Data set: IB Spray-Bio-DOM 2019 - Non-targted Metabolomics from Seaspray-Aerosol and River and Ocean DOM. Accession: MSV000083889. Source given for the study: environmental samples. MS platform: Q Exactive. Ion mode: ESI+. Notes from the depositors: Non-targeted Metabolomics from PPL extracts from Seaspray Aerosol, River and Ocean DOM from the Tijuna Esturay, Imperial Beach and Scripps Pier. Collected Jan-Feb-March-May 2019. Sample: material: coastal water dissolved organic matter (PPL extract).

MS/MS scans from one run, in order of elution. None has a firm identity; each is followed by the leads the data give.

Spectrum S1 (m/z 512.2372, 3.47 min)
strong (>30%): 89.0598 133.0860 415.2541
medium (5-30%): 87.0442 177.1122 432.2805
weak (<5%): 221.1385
Likely O=S(=O)(O)OCCOCCOCCOCCOCCOCCOCCOCCOCCO (C18H38O13S, [M+NH4]+). Likely class: Organic sulfuric acids and derivatives.
Assigned peaks: 415.2541 C18H39O10+ (piece *OCCOCCOCCOCCOCCOCCOCCOCCOCCO) | 221.1385 C10H21O5+ (piece *CCOCCOCCOCCOCCO) | 177.1122 C8H17O4+ (piece *CCOCCOCCOCCO) | 89.0598 C4H9O2+ (piece *CCOCCO) | 87.0442 C4H7O2+
Structure candidates for C18H38O13S [M+NH4]+, most likely first: 0.72 O=S(=O)(O)OCCOCCOCCOCCOCCOCCOCCOCCOCCO | 0.28 none of these

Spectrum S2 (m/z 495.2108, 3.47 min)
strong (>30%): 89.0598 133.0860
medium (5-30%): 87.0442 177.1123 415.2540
Tentatively O=S(=O)(O)OCCOCCOCCOCCOCCOCCOCCOCCOCCO (C18H38O13S, [M+H]+). Likely class: Organic sulfuric acids and derivatives.
Assigned peaks: 415.2540 C18H39O10+ (loss of SO3) | 177.1123 C8H17O4+ | 89.0598 C4H9O2+ | 87.0442 C4H7O2+
Structure candidates for C18H38O13S [M+H]+, most likely first: 0.52 O=S(=O)(O)OCCOCCOCCOCCOCCOCCOCCOCCOCCO | 0.48 none of these

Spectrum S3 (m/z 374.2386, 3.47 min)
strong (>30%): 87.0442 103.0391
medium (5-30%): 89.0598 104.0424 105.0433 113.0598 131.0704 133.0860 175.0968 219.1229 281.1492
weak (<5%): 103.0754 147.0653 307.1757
Tentative composition C15H36NO9+.
Assigned peaks: 307.1757 C14H27O7+ (loss of CH9NO2) | 175.0968 C8H15O4+ | 147.0653 C6H11O4+ | 131.0704 C6H11O3+ | 113.0598 C6H9O2+ | 103.0754 C5H11O2+ | 103.0391 C4H7O3+ | 89.0598 C4H9O2+ | 87.0442 C4H7O2+
Structure candidates for C15H32O9 [M+NH4]+, most likely first: 0.41 COC(O)COCCOCCOCCOCCOCCOCCO | 0.59 none of these

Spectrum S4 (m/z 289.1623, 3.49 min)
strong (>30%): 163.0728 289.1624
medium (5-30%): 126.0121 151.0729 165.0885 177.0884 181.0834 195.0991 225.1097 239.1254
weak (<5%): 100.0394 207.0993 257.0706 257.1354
Ion formula C12H26NaO6+; adduct and structure open. Another ion of the same compound would help confirm this.

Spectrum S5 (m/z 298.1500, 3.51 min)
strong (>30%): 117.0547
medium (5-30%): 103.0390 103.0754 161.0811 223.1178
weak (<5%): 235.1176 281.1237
Tentatively COC(=O)COCCOCCOCCOCC(=O)O (C11H20O8, [M+NH4]+). Likely class: Carboxylic acids and derivatives.
Assigned peaks: 281.1237 C11H21O8+ (loss of NH3) | 235.1176 C10H19O6+ (loss of CH5NO2) | 223.1178 C9H19O6+ (loss of C2H5NO2) | 161.0811 C7H13O4+ | 117.0547 C5H9O3+ | 103.0754 C5H11O2+ | 103.0390 C4H7O3+
Structure candidates for C11H20O8 [M+NH4]+, most likely first: 0.57 COC(=O)COCCOCCOCCOCC(=O)O | 0.43 none of these

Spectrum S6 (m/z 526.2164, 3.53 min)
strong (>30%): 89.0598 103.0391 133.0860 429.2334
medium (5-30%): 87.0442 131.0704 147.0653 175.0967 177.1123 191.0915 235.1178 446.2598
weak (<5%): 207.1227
Precursor loses SO3 to 446.2598. Low-mass fragments fit 147.0653 C6H11O4+, 131.0704 C6H11O3+, 103.0391 C4H7O3+, 89.0598 C4H9O2+, 87.0442 C4H7O2+. Formula: undetermined. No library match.

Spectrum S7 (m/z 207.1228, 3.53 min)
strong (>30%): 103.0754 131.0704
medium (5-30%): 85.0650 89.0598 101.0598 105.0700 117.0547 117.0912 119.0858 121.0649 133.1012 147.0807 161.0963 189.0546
Tentative composition C9H19O5+.
Assigned peaks: 131.0704 C6H11O3+ (loss of C3H8O2) | 121.0649 C8H9O+ (loss of CH10O4) | 117.0912 C6H13O2+ (loss of C3H6O3) | 117.0547 C5H9O3+ (loss of C4H10O2) | 105.0700 C8H9+ | 103.0754 C5H11O2+ | 101.0598 C5H9O2+ | 89.0598 C4H9O2+ | 85.0650 C5H9O+
Structure candidates for C9H18O5 [M+H]+, most likely first: 0.13 2-(2-hydroxypropoxy)propyl 2-hydroxypropanoate, CC(O)COC(C)COC(=O)C(C)O | 0.05 CC(O)COCC(C)OC(=O)C(C)O (in silico) | 0.82 none of these

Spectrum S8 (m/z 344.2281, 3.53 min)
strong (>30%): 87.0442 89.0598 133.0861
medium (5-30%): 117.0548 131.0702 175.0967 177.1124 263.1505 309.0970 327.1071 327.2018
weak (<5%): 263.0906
[M+NH4]+ of C14H30O8; probably heptaethylene glycol, OCCOCCOCCOCCOCCOCCOCCO or a near isomer. Likely class: Organooxygen compounds.
Assigned peaks: 327.2018 C14H31O8+ (loss of NH3) | 177.1124 C8H17O4+ | 175.0967 C8H15O4+ | 131.0702 C6H11O3+ | 117.0548 C5H9O3+ | 89.0598 C4H9O2+ | 87.0442 C4H7O2+
Structure candidates for C14H30O8 [M+NH4]+, most likely first: 0.41 heptaethylene glycol, OCCOCCOCCOCCOCCOCCOCCO | 0.59 none of these

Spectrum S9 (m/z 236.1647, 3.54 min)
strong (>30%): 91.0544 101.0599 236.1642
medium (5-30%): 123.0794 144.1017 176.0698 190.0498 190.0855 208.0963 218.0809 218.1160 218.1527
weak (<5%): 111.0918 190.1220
Likely formula C14H21NO2 ([M+H]+, ion C14H22NO2+). This scan alone may not settle the call.
Assigned peaks: 236.1642 precursor | 190.1220 C12H16NO+ (loss of C2H6O) | 144.1017 C7H14NO2+ (loss of C7H8) | 101.0599 C5H9O2+ | 91.0544 C7H7+

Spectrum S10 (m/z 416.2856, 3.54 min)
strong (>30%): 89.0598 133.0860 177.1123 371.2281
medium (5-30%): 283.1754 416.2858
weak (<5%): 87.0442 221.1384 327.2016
Likely formula C18H38O9 ([M+NH4]+, ion C18H42NO9+). Likely class: Organooxygen compounds.
Assigned peaks: 416.2858 precursor | 371.2281 C16H35O9+ (loss of C2H7N) | 327.2016 C14H31O8+ (loss of C4H11NO) | 283.1754 C12H27O7+ | 221.1384 C10H21O5+ | 177.1123 C8H17O4+ | 89.0598 C4H9O2+ | 87.0442 C4H7O2+
Structure candidates for C18H38O9 [M+NH4]+, most likely first: 0.41 3,6,9,12,15,18,21,24-octaoxahexacosan-1-ol, CCOCCOCCOCCOCCOCCOCCOCCOCCO | 0.59 none of these

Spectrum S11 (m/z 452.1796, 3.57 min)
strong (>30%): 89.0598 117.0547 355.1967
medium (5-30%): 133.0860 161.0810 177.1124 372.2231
Likely formula C15H30O12S ([M+NH4]+, ion C15H34NO12S+). Likely class: Organic sulfuric acids and derivatives.
Assigned peaks: 372.2231 C15H34NO9+ (loss of SO3) | 355.1967 C15H31O9+ (loss of H3NO3S) | 177.1124 C8H17O4+ | 161.0810 C7H13O4+ | 117.0547 C5H9O3+ | 89.0598 C4H9O2+
Structure candidates for C15H30O12S [M+NH4]+, most likely first: 0.16 COC(=O)COCCOCCOCCOCCOCCOCCOS(=O)(=O)O (in silico) | 0.84 none of these

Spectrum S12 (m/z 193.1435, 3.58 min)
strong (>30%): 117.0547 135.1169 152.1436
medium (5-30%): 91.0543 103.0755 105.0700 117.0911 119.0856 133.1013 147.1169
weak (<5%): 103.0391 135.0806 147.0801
Ion formula C9H21O4+; adduct and structure open. This scan alone may not settle the call. Much of the strong signal is not assigned to this ion.

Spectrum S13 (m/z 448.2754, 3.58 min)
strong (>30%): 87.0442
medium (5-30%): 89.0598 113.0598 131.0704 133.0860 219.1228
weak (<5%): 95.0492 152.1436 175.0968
Tentative composition C18H42NO11+.
Assigned peaks: 219.1228 C10H19O5+ | 175.0968 C8H15O4+ | 152.1436 C10H18N+ | 131.0704 C6H11O3+ | 113.0598 C6H9O2+ | 95.0492 C6H7O+ | 89.0598 C4H9O2+ | 87.0442 C4H7O2+

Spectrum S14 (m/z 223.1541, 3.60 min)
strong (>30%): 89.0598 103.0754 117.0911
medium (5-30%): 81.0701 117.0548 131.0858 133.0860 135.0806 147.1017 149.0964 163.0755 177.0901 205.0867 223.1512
Tentatively Tetraglyme, COCCOCCOCCOCCOC or a related isomer (C10H22O5, [M+H]+). This scan alone may not settle the call.
Assigned peaks: 147.1017 C7H15O3+ (loss of C3H8O2) | 135.0806 C9H11O+ (loss of CH12O4) | 117.0911 C6H13O2+ | 117.0548 C5H9O3+ | 103.0754 C5H11O2+ | 89.0598 C4H9O2+ | 81.0701 C6H9+
Structure candidates for C10H22O5 [M+H]+, most likely first: 0.18 Tetraglyme, COCCOCCOCCOCCOC | 0.82 none of these

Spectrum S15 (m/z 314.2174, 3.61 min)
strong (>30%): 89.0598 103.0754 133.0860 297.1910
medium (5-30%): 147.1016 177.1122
Likely hexaethylene glycol monomethyl ether, COCCOCCOCCOCCOCCOCCO (C13H28O7, [M+NH4]+). Likely class: Organooxygen compounds.
Assigned peaks: 297.1910 C13H29O7+ (loss of NH3) | 147.1016 C7H15O3+ (piece *CCOCCOCCOC) | 103.0754 C5H11O2+ (piece *CCOCCOC) | 89.0598 C4H9O2+
Structure candidates for C13H28O7 [M+NH4]+, most likely first: 0.80 hexaethylene glycol monomethyl ether, COCCOCCOCCOCCOCCOCCO | 0.20 none of these

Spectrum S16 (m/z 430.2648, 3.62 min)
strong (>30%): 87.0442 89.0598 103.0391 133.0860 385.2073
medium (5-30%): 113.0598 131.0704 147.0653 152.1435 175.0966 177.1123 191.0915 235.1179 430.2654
Tentatively CCOC(=O)COCCOCCOCCOCCOCCOCCOCCO (C18H36O10, [M+NH4]+). Likely class: Carboxylic acids and derivatives.
Assigned peaks: 430.2654 precursor | 385.2073 C16H33O10+ (loss of C2H7N) | 235.1179 C10H19O6+ | 191.0915 C8H15O5+ | 177.1123 C8H17O4+ | 175.0966 C8H15O4+ | 152.1435 C10H18N+ | 147.0653 C6H11O4+ | 131.0704 C6H11O3+ | 113.0598 C6H9O2+ | 103.0391 C4H7O3+ | 89.0598 C4H9O2+ | 87.0442 C4H7O2+
Structure candidates for C18H36O10 [M+NH4]+, most likely first: 0.58 CCOC(=O)COCCOCCOCCOCCOCCOCCOCCO | 0.05 COC(=O)CCOCCOCCOCCOCCOCCOCCOCCO | 0.37 none of these

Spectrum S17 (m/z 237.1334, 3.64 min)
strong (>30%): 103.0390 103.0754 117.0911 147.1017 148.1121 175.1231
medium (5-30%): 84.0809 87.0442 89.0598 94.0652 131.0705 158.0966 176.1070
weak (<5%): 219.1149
Likely formula C10H20O6 ([M+H]+, ion C10H21O6+).
Assigned peaks: 147.1017 C7H15O3+ (loss of C3H6O3) | 131.0705 C6H11O3+ | 117.0911 C6H13O2+ | 103.0754 C5H11O2+ | 103.0390 C4H7O3+ | 89.0598 C4H9O2+ | 87.0442 C4H7O2+

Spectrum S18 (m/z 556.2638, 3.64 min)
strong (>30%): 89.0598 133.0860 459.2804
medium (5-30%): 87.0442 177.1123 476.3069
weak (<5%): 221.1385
Tentatively O=S(=O)(O)OCCOCCOCCOCCOCCOCCOCCOCCOCCOCCO (C20H42O14S, [M+NH4]+). Likely class: Organic sulfuric acids and derivatives.
Assigned peaks: 459.2804 C20H43O11+ (loss of H3NO3S) | 221.1385 C10H21O5+ | 177.1123 C8H17O4+ | 89.0598 C4H9O2+ | 87.0442 C4H7O2+
Structure candidates for C20H42O14S [M+NH4]+, most likely first: 0.65 O=S(=O)(O)OCCOCCOCCOCCOCCOCCOCCOCCOCCOCCO | 0.35 none of these

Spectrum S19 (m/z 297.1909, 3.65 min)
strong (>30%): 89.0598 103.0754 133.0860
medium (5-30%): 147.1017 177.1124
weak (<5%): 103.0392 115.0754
Likely hexaethylene glycol monomethyl ether, COCCOCCOCCOCCOCCOCCO (C13H28O7, [M+H]+). Likely class: Organooxygen compounds.
Assigned peaks: 177.1124 C8H17O4+ | 147.1017 C7H15O3+ (piece *CCOCCOCCOC) | 115.0754 C6H11O2+ | 103.0754 C5H11O2+ (piece *CCOCCOC) | 103.0392 C4H7O3+ | 89.0598 C4H9O2+
Structure candidates for C13H28O7 [M+H]+, most likely first: 0.75 hexaethylene glycol monomethyl ether, COCCOCCOCCOCCOCCOCCO | 0.25 none of these

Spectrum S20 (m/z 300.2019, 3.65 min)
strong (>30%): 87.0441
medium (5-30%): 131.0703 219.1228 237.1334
Tentatively Hexaethylene glycol, OCCOCCOCCOCCOCCOCCO or a related isomer (C12H26O7, [M+NH4]+).
Assigned peaks: 237.1334 C10H21O6+ (loss of C2H9NO) | 219.1228 C10H19O5+ (loss of C2H11NO2) | 131.0703 C6H11O3+ | 87.0441 C4H7O2+
Structure candidates for C12H26O7 [M+NH4]+, most likely first: 0.47 Hexaethylene glycol, OCCOCCOCCOCCOCCOCCO | 0.53 none of these

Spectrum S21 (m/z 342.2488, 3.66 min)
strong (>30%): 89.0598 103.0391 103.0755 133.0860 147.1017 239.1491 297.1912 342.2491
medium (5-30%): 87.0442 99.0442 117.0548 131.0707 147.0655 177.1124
Likely formula C15H32O7 ([M+NH4]+, ion C15H36NO7+). This scan alone may not settle the call.
Assigned peaks: 342.2491 precursor | 297.1912 C13H29O7+ (loss of C2H7N) | 239.1491 C10H23O6+ | 177.1124 C8H17O4+ | 147.1017 C7H15O3+ | 147.0655 C6H11O4+ | 131.0707 C6H11O3+ | 117.0548 C5H9O3+ | 103.0755 C5H11O2+ | 103.0391 C4H7O3+ | 99.0442 C5H7O2+ | 89.0598 C4H9O2+ | 87.0442 C4H7O2+

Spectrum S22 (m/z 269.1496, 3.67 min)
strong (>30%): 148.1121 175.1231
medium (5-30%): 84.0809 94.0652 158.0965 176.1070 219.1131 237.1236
Likely formula C13H20N2O4 ([M+H]+, ion C13H21N2O4+). Likely class: Carboxylic acids and derivatives.
Assigned peaks: 237.1236 C12H17N2O3+ (loss of CH4O) | 219.1131 C12H15N2O2+ (loss of CH6O2) | 176.1070 C11H14NO+ (loss of C2H7NO3) | 175.1231 C11H15N2+ (loss of C2H6O4) | 158.0965 C11H12N+ | 148.1121 C10H14N+ | 94.0652 C6H8N+ | 84.0809 C5H10N+
Structure candidates for C13H20N2O4 [M+H]+, most likely first: 0.15 COCc1ccc(C=O)n1CCCCC(N)C(=O)O (in silico) | 0.05 COC(=O)C(N)CCCCn1c(C=O)ccc1CO (in silico) | 0.80 none of these

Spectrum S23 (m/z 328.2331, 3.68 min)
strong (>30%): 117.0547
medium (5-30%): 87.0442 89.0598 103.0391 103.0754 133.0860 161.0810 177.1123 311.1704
Tentative composition C14H34NO7+.
Assigned peaks: 177.1123 C8H17O4+ | 161.0810 C7H13O4+ | 117.0547 C5H9O3+ | 103.0754 C5H11O2+ | 103.0391 C4H7O3+ | 89.0598 C4H9O2+ | 87.0442 C4H7O2+

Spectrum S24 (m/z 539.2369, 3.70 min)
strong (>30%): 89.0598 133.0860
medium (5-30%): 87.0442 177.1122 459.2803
Tentatively O=S(=O)(O)OCCOCCOCCOCCOCCOCCOCCOCCOCCOCCO (C20H42O14S, [M+H]+). Likely class: Organic sulfuric acids and derivatives.
Assigned peaks: 459.2803 C20H43O11+ (loss of SO3) | 177.1122 C8H17O4+ | 89.0598 C4H9O2+ | 87.0442 C4H7O2+
Structure candidates for C20H42O14S [M+H]+, most likely first: 0.63 O=S(=O)(O)OCCOCCOCCOCCOCCOCCOCCOCCOCCOCCO | 0.37 none of these

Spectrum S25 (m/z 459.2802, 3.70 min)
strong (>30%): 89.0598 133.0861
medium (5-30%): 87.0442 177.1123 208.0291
Likely decaethylene glycol, OCCOCCOCCOCCOCCOCCOCCOCCOCCOCCO (C20H42O11, [M+H]+). Likely class: Organooxygen compounds.
Assigned peaks: 177.1123 C8H17O4+ (piece *CCOCCOCCOCCO) | 89.0598 C4H9O2+ (piece *CCOCCO) | 87.0442 C4H7O2+
Structure candidates for C20H42O11 [M+H]+, most likely first: 0.80 decaethylene glycol, OCCOCCOCCOCCOCCOCCOCCOCCOCCOCCO | 0.20 none of these

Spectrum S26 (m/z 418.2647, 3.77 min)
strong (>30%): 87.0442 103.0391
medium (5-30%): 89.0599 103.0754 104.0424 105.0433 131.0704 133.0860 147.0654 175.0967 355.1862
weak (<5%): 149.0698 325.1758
Likely formula C17H36O10 ([M+NH4]+, ion C17H40NO10+). This scan alone may not settle the call.
Assigned peaks: 175.0967 C8H15O4+ | 147.0654 C6H11O4+ | 131.0704 C6H11O3+ | 103.0754 C5H11O2+ | 103.0391 C4H7O3+ | 89.0599 C4H9O2+ | 87.0442 C4H7O2+

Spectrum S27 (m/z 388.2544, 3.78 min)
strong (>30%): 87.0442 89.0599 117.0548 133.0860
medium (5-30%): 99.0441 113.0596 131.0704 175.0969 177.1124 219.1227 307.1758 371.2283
Tentatively COC(COCCOCCOCCOCCOCCOCCO)OC or a related isomer (C16H34O9, [M+NH4]+). Likely class: Organooxygen compounds.
Assigned peaks: 371.2283 C16H35O9+ (loss of NH3) | 307.1758 C14H27O7+ (loss of C2H11NO2) | 177.1124 C8H17O4+ | 175.0969 C8H15O4+ | 131.0704 C6H11O3+ | 117.0548 C5H9O3+ | 113.0596 C6H9O2+ | 99.0441 C5H7O2+ | 89.0599 C4H9O2+ | 87.0442 C4H7O2+
Structure candidates for C16H34O9 [M+NH4]+, most likely first: 0.30 Octaethylene glycol, OCCOCCOCCOCCOCCOCCOCCOCCO | 0.15 COC(COCCOCCOCCOCCOCCOCCO)OC | 0.55 none of these

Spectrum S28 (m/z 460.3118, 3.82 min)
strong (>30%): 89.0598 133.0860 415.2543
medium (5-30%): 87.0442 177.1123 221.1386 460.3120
Tentatively PEG-10EO, CCOCCOCCOCCOCCOCCOCCOCCOCCOCCO (C20H42O10, [M+NH4]+). Likely class: Organooxygen compounds.
Assigned peaks: 460.3120 precursor | 415.2543 C18H39O10+ (loss of C2H7N) | 221.1386 C10H21O5+ | 177.1123 C8H17O4+ | 89.0598 C4H9O2+ | 87.0442 C4H7O2+
Structure candidates for C20H42O10 [M+NH4]+, most likely first: 0.55 PEG-10EO, CCOCCOCCOCCOCCOCCOCCOCCOCCOCCO | 0.45 none of these

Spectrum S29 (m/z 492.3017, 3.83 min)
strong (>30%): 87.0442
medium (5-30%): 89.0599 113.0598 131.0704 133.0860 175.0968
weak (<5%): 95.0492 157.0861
Tentatively OCCOCCOCCOCCOCCOOCCOCCOCCOCCOCCO or a related isomer (C20H42O12, [M+NH4]+). Likely class: Organooxygen compounds.
Assigned peaks: 175.0968 C8H15O4+ | 157.0861 C8H13O3+ | 131.0704 C6H11O3+ | 113.0598 C6H9O2+ | 95.0492 C6H7O+ | 89.0599 C4H9O2+ | 87.0442 C4H7O2+
Structure candidates for C20H42O12 [M+NH4]+, most likely first: 0.20 OCCOCCOCCOCCOCCOOCCOCCOCCOCCOCCO | 0.80 none of these
